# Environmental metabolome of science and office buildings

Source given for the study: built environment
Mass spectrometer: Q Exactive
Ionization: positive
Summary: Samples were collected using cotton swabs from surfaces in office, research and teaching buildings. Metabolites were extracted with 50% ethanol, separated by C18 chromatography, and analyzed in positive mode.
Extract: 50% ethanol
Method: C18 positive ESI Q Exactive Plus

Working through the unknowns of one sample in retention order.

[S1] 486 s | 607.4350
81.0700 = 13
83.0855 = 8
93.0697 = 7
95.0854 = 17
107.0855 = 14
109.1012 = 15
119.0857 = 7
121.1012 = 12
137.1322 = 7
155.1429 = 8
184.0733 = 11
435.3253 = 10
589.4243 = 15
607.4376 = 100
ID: Ranked ion formulas (unconfirmed): C39H59O5+ (92% of fragment height); C31H63N2O7S+ (96% of fragment height). If C39H59O5+: fragment formulas: 589.4243 C39H57O4+, 435.3253 C30H43O2+, 155.1429 C10H19O+, 137.1322 C10H17+, 119.0857 C9H11+, 109.1012 C8H13+, 107.0855 C8H11+, 95.0854 C7H11+, 93.0697 C7H9+, 83.0855 C6H11+, 81.0700 C6H9+. Neutral losses: H2O to 589.4243.

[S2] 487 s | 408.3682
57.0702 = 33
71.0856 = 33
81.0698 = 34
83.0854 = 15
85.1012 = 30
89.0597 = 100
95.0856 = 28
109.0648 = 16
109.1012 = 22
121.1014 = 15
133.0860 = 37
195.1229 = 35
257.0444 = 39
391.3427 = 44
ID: Ion formula probably C22H50NO5+. (p = 0.59).
Possible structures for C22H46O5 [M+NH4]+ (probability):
- 0.15 2-[2-[2-(2-tetradecoxyethoxy)ethoxy]ethoxy]ethanol, CCCCCCCCCCCCCCOCCOCCOCCOCCO
- 0.85 something else
Peak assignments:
- 391.3427 C22H47O5+ (NH3 lost)
- 195.1229 C8H19O5+
- 109.1012 C8H13+
- 109.0648 C7H9O+
- 95.0856 C7H11+
- 85.1012 C6H13+
- 83.0854 C6H11+
- 81.0698 C6H9+
- 71.0856 C5H11+
- 57.0702 C4H9+

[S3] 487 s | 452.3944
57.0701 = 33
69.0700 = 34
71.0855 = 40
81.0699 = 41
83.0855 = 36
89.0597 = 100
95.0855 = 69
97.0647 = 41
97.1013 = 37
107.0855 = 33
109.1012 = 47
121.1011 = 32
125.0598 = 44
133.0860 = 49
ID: Ion C24H54NO6+, likely [M+NH4]+ of C24H50O6; structure open. Class: Organooxygen compounds. This scan alone may not settle the call. (p = 0.85).
Possible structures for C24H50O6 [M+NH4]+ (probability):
- 0.37 CCCCCCCCCCCCCCOCCOCCOCCOCCOCCO
- 0.63 something else
Peak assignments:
- 125.0598 C7H9O2+
- 109.1012 C8H13+
- 107.0855 C8H11+
- 97.1013 C7H13+
- 97.0647 C6H9O+
- 95.0855 C7H11+
- 83.0855 C6H11+
- 81.0699 C6H9+
- 71.0855 C5H11+
- 69.0700 C5H9+
- 57.0701 C4H9+

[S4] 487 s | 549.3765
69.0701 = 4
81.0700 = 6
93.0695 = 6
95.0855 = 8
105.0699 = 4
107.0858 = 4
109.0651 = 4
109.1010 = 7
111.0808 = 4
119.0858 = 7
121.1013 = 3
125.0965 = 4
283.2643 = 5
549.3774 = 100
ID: Ion formula probably C30H54NaO7+. This ion alone may not settle the call. (p = 0.53).
Peak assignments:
- 549.3774 C30H54NaO7+ (precursor)
- 119.0858 C9H11+
- 111.0808 C7H11O+
- 109.1010 C8H13+
- 109.0651 C7H9O+
- 107.0858 C8H11+
- 105.0699 C8H9+
- 95.0855 C7H11+
- 93.0695 C7H9+
- 81.0700 C6H9+
- 69.0701 C5H9+

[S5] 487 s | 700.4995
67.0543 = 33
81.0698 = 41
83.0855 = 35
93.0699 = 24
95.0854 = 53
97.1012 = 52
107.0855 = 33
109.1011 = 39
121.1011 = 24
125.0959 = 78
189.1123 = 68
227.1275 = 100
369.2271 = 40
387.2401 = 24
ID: Ion formula probably C38H70NO10+.
Peak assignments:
- 369.2271 C20H33O6+
- 227.1275 C12H19O4+
- 189.1123 C9H17O4+
- 109.1011 C8H13+
- 107.0855 C8H11+
- 97.1012 C7H13+
- 95.0854 C7H11+
- 93.0699 C7H9+
- 83.0855 C6H11+
- 81.0698 C6H9+
- 67.0543 C5H7+

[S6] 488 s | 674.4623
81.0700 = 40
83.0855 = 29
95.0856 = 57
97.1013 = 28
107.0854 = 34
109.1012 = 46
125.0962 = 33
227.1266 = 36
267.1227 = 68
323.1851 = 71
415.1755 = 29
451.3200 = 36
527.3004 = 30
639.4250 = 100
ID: Ion formula probably C39H64NO8+. (p = 0.58).
Peak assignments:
- 639.4250 C39H59O7+ (H2O + NH3 lost)
- 451.3200 C30H43O3+
- 323.1851 C18H27O5+
- 267.1227 C14H19O5+
- 109.1012 C8H13+
- 107.0854 C8H11+
- 97.1013 C7H13+
- 95.0856 C7H11+
- 83.0855 C6H11+
- 81.0700 C6H9+

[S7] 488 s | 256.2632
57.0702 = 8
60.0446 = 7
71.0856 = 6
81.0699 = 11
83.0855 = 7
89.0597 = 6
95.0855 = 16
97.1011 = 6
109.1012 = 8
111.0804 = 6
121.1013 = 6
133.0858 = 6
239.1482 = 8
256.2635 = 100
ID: Ion C16H34NO+, likely [M+H]+ of C16H33NO; structure open. (p = 0.80).
Peak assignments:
- 256.2635 C16H34NO+ (precursor)
- 111.0804 C7H11O+ (C9H23N lost)
- 109.1012 C8H13+ (C8H21NO lost)
- 97.1011 C7H13+ (C9H21NO lost)
- 95.0855 C7H11+ (C9H23NO lost)
- 83.0855 C6H11+ (C10H23NO lost)
- 81.0699 C6H9+ (C10H25NO lost)
- 71.0856 C5H11+ (C11H23NO lost)
- 60.0446 C2H6NO+ (C14H28 lost)
- 57.0702 C4H9+ (C12H25NO lost)

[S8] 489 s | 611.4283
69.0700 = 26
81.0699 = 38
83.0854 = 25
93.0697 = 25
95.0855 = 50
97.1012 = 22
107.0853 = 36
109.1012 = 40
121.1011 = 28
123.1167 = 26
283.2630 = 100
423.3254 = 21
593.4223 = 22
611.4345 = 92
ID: Ranked ion formulas (unconfirmed): C38H59O6+ (92% of fragment height). Fragments with one fitting formula: 123.1167 C9H15+, 109.1012 C8H13+, 107.0853 C8H11+, 97.1012 C7H13+, 95.0855 C7H11+, 93.0697 C7H9+, 83.0854 C6H11+, 81.0699 C6H9+, 69.0700 C5H9+.
